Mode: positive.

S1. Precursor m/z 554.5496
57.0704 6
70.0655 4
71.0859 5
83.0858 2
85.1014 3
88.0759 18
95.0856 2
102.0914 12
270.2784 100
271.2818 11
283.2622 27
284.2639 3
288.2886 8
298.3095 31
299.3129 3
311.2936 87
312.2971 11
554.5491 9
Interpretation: By mass alone: 102.0914 C5H12NO+, 88.0759 C4H10NO+, 57.0704 C4H9+. No formula scored well. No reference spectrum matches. It comes off at 7.8 min.

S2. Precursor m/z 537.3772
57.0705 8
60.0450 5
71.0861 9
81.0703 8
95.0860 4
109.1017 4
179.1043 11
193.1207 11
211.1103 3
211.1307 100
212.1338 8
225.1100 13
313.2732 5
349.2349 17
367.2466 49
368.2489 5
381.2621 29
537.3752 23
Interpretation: By mass alone: 81.0703 C6H9+, 71.0861 C5H11+, 57.0705 C4H9+. No formula scored well. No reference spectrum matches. It comes off at 8.0 min.

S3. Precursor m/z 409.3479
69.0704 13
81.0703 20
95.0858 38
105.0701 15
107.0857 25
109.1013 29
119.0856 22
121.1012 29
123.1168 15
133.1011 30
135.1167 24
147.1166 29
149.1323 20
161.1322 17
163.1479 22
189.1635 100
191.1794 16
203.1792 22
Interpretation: By mass alone: 163.1479 C12H19+, 161.1322 C12H17+, 149.1323 C11H17+, 119.0856 C9H11+, 109.1013 C8H13+, 107.0857 C8H11+, 105.0701 C8H9+, 95.0858 C7H11+, 81.0703 C6H9+, 69.0704 C5H9+. No formula scored well. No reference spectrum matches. It comes off at 7.9 min.

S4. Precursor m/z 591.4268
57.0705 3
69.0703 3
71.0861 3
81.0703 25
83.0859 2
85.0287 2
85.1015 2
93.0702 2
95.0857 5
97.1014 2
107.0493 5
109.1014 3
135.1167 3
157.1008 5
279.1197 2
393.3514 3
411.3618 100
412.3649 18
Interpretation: By mass alone: 157.1008 C12H13+, 81.0703 C6H9+. No formula scored well. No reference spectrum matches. It comes off at 7.8 min.

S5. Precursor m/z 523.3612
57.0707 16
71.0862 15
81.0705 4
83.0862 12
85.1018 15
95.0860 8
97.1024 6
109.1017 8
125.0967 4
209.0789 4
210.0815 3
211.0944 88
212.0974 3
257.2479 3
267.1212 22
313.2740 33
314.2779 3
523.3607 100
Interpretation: By mass alone: 109.1017 C8H13+, 95.0860 C7H11+, 85.1018 C6H13+, 83.0862 C6H11+, 71.0862 C5H11+, 57.0707 C4H9+. No formula scored well. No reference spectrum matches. It comes off at 7.9 min.

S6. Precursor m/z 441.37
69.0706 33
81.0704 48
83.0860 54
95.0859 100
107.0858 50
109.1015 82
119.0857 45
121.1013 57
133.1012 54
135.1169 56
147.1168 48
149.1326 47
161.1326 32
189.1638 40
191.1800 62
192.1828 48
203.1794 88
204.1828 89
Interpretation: By mass alone: 161.1326 C12H17+, 149.1326 C11H17+, 119.0857 C9H11+, 109.1015 C8H13+, 107.0858 C8H11+, 95.0859 C7H11+, 83.0860 C6H11+, 81.0704 C6H9+, 69.0706 C5H9+. No formula scored well. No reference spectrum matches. It comes off at 7.8 min.

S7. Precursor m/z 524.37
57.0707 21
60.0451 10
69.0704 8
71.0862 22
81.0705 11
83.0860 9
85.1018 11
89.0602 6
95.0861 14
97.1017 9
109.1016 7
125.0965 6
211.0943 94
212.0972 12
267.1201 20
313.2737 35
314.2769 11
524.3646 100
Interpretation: By mass alone: 125.0965 C8H13O+, 109.1016 C8H13+, 97.1017 C7H13+, 95.0861 C7H11+, 89.0602 C4H9O2+, 85.1018 C6H13+, 83.0860 C6H11+, 81.0705 C6H9+, 71.0862 C5H11+, 69.0704 C5H9+, 60.0451 C2H6NO+, 57.0707 C4H9+. No formula scored well. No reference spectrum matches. It comes off at 7.9 min.

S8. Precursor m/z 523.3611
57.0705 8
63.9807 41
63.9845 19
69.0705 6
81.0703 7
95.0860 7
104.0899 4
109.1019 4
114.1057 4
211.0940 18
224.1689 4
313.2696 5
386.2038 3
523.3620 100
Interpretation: By mass alone: 109.1019 C8H13+, 95.0860 C7H11+, 81.0703 C6H9+, 69.0705 C5H9+, 57.0705 C4H9+. No formula scored well. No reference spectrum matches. It comes off at 7.9 min.

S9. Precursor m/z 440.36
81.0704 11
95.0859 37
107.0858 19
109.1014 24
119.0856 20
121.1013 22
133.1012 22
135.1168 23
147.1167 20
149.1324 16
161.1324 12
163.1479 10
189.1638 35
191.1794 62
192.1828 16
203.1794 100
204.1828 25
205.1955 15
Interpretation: Tentative composition C30H47O2+. What was isolated is the M+1 isotope of that ion. It comes off at 7.8 min.

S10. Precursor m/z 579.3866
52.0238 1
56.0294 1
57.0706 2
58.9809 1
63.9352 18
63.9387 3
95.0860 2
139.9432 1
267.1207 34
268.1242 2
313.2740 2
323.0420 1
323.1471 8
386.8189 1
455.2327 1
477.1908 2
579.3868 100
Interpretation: By mass alone: 95.0860 C7H11+, 57.0706 C4H9+. No formula scored well. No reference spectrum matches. It comes off at 7.9 min.

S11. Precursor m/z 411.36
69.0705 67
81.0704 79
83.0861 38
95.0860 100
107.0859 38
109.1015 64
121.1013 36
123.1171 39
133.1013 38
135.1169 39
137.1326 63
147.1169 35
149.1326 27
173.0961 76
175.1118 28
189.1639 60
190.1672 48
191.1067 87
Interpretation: By mass alone: 149.1326 C11H17+, 137.1326 C10H17+, 109.1015 C8H13+, 107.0859 C8H11+, 95.0860 C7H11+, 83.0861 C6H11+, 81.0704 C6H9+, 69.0705 C5H9+. No formula scored well. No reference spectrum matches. It comes off at 7.9 min.

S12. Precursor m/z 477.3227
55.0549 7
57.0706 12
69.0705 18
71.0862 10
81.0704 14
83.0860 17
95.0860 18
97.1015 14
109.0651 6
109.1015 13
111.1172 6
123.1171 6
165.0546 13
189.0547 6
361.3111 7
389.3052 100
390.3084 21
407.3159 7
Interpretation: By mass alone: 111.1172 C8H15+, 109.1015 C8H13+, 109.0651 C7H9O+, 97.1015 C7H13+, 95.0860 C7H11+, 83.0860 C6H11+, 81.0704 C6H9+, 71.0862 C5H11+, 69.0705 C5H9+, 57.0706 C4H9+, 55.0549 C4H7+. No formula scored well. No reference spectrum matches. It comes off at 8.0 min.

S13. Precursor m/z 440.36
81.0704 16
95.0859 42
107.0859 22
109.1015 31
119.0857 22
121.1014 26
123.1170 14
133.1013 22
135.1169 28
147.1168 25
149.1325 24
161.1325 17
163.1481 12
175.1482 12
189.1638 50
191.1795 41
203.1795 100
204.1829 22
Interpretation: Tentative composition C30H47O2+. What was isolated is the M+1 isotope of that ion. It comes off at 7.9 min.

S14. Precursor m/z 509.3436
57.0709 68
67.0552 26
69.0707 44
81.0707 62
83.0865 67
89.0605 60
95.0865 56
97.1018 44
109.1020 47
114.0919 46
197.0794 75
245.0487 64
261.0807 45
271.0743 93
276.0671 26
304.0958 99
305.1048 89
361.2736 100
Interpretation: By mass alone: 114.0919 C6H12NO+, 109.1020 C8H13+, 97.1018 C7H13+, 89.0605 C4H9O2+, 81.0707 C6H9+. Often a marker: 89.0605 (polyethylene glycol unit); isomers are possible. No formula scored well. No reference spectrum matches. It comes off at 7.8 min.

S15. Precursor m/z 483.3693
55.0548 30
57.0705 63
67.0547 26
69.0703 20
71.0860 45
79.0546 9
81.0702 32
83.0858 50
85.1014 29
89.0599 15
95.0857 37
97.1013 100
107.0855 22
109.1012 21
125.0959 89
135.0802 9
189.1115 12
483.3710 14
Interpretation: By mass alone: 109.1012 C8H13+, 107.0855 C8H11+, 97.1013 C7H13+, 95.0857 C7H11+, 89.0599 C4H9O2+, 85.1014 C6H13+, 83.0858 C6H11+, 81.0702 C6H9+, 79.0546 C6H7+, 71.0860 C5H11+, 69.0703 C5H9+, 67.0547 C5H7+, 57.0705 C4H9+, 55.0548 C4H7+. Often a marker: 89.0599 (polyethylene glycol unit); isomers are possible. No formula scored well. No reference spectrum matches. It comes off at 7.9 min.

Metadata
Species: Euphorbiaceae
MS platform: Q-Exactive Plus
Preparation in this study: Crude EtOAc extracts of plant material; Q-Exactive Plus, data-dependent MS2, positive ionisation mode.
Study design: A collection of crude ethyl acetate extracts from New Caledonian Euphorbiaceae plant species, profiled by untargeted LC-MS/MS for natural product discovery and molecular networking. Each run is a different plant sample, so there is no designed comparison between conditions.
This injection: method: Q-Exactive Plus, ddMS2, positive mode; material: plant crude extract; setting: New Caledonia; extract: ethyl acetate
Title: New Caledonian Euphorbiaceae part1
